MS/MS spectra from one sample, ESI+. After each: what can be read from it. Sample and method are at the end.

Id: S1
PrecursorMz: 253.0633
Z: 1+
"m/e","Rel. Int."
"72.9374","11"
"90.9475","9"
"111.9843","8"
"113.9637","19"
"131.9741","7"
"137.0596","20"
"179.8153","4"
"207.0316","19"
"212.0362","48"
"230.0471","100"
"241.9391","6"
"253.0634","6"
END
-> Probably not a sample metabolite as such: iron adduct ion, FeC10H17N2O2+. Confidence 0.66. Eluted at 216 s.

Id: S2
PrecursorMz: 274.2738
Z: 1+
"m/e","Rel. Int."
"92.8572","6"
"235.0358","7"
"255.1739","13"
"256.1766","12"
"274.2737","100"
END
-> Best ion formula, uncertain: C16H36NO2+. Eluted at 401 s.

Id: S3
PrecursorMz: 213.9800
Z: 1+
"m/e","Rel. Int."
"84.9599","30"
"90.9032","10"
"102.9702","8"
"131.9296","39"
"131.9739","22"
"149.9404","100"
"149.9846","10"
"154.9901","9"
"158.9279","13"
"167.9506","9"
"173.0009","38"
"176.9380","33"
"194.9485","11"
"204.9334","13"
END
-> Likely inorganic or metal-containing ion. Confidence 0.80. Eluted at 730 s.

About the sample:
Organism or sample type: Homo sapiens
Mass spectrometer: Q Exactive
Sample: sampling clock time: 17:20; material: blood plasma; method: C18 positive mode Q Exactive; clinical group: sleep deprivation; time: Visit1; extract: methanol-water (4:1)
Title: ONR Primary - Human-Plasma
Repository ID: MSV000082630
